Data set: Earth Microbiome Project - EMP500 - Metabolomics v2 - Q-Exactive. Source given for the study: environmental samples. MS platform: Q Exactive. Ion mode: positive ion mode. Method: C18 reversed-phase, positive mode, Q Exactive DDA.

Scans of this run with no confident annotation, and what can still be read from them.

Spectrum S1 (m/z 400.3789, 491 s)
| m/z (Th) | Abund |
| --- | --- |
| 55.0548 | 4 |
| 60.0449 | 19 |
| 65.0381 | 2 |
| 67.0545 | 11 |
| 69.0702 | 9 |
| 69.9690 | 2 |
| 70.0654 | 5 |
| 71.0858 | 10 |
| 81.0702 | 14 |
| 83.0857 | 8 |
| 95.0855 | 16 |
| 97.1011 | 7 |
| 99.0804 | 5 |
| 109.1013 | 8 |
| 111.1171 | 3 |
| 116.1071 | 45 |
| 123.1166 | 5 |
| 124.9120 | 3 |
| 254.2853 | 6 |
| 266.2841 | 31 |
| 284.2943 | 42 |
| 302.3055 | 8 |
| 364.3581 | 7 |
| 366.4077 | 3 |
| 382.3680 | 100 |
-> Peaks explained: 382.3680 C24H48NO2+, 116.1071 C6H14NO+. Probably Cer 24:0;O2, C24H49NO3, as [M+H]+.

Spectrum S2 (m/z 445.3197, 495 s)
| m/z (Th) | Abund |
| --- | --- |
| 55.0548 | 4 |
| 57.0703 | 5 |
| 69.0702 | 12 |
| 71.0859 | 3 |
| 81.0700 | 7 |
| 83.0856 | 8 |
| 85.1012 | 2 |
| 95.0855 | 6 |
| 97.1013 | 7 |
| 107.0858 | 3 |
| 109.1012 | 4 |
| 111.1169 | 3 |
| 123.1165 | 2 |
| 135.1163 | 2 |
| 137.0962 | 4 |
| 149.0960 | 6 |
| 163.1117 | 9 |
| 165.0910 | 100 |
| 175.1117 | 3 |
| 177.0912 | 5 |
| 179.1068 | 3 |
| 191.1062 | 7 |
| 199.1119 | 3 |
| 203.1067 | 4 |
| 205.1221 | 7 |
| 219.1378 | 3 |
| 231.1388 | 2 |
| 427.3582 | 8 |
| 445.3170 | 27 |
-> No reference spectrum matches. No formula scored well. By mass alone: 165.0910 C10H13O2+, 163.1117 C11H15O+, 69.0702 C5H9+.

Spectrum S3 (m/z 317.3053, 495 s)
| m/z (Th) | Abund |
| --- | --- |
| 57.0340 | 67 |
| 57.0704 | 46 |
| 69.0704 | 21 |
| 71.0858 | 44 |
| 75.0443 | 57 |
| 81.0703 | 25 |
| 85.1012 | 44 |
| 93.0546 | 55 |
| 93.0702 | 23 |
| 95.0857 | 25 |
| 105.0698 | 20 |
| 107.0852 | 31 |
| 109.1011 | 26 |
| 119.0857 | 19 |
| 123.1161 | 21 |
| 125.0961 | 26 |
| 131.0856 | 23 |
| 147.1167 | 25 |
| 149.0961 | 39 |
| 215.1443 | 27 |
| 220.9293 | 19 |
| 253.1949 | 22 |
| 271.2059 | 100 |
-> Fragment formulas: 75.0443 C3H7O2+, 57.0340 C3H5O+. Ion formula C19H41O3+; adduct and structure open. Likely class: Glycerolipids.

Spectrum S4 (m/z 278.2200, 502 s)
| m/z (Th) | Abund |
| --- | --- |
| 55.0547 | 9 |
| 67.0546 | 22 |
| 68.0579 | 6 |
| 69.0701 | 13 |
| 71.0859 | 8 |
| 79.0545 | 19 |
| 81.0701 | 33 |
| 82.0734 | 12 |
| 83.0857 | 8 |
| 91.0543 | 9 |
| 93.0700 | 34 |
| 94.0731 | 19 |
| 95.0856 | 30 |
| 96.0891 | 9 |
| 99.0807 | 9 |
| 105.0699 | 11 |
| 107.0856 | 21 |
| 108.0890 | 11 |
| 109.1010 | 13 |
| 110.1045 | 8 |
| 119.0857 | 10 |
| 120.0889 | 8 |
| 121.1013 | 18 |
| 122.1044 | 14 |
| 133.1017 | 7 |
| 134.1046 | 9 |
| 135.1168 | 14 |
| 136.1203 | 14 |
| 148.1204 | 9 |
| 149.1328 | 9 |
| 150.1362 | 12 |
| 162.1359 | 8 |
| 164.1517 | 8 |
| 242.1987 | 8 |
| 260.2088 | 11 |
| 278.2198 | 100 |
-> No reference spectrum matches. No formula scored well. Precursor loses H2O to 260.2088, 2 H2O to 242.1987. By mass alone: 95.0856 C7H11+, 81.0701 C6H9+, 67.0546 C5H7+.

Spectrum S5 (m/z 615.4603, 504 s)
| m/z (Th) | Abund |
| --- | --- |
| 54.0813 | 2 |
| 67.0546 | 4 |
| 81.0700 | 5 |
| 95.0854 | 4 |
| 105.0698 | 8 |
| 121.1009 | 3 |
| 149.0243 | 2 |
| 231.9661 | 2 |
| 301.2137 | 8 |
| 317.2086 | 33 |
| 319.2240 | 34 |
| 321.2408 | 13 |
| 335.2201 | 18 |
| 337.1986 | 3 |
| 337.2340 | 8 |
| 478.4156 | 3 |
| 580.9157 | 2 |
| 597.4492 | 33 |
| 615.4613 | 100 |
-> Ion formula probably C36H64NaO6+. A better scan would help confirm this.

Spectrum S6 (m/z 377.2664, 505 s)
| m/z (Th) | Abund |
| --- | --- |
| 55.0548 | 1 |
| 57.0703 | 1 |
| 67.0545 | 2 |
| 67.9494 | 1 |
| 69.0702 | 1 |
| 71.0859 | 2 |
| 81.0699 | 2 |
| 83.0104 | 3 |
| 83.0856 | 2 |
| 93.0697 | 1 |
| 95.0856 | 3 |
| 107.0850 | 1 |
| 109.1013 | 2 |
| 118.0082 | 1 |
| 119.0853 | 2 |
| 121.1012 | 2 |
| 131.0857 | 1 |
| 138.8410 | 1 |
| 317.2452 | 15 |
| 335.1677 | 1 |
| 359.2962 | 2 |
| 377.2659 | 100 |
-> Ion formula probably C21H38NaO4+.
Candidates for C21H38O4 [M+Na]+, with the chance of each: Methyl acetyl ricinoleate, CCCCCCC(CC=CCCCCCCCC(=O)OC)OC(C)=O (0.30); 15-(2-methyl-1,3-dioxolan-2-yl)pentadec-9-en-5-yl acetate, CCCCC(CCCC=CCCCCCC1(C)OCCO1)OC(C)=O (0.05); something else (0.65)

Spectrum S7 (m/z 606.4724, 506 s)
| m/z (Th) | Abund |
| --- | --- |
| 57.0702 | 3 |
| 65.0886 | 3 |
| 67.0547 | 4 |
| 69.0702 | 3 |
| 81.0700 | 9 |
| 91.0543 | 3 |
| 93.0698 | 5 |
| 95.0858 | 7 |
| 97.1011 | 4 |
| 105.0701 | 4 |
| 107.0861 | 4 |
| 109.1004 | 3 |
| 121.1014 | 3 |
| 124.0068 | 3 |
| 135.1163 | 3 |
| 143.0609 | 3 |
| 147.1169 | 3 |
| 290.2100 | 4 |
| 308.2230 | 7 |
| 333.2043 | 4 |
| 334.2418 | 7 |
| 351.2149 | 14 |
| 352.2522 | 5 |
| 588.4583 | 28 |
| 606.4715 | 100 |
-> Peaks explained: 308.2230 C18H30NO3+, 95.0858 C7H11+, 93.0698 C7H9+, 81.0700 C6H9+. Ion formula probably C36H64NO6+.

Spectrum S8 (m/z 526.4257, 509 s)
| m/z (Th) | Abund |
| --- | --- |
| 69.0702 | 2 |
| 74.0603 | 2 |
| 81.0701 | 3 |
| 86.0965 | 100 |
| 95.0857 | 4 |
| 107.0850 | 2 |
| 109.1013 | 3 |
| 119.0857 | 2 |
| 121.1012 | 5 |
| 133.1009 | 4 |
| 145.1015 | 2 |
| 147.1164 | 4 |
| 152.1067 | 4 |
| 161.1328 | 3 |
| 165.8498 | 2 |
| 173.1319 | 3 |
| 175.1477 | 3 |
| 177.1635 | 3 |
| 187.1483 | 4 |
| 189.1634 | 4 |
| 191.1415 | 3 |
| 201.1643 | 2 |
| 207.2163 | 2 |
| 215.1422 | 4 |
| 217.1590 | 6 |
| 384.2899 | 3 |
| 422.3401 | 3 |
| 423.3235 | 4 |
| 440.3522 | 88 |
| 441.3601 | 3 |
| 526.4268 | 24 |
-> Fragment formulas: 440.3522 C29H46NO2+, 217.1590 C15H21O+, 152.1067 C9H14NO+, 86.0965 C5H12N+. Ion formula probably C34H56NO3+.
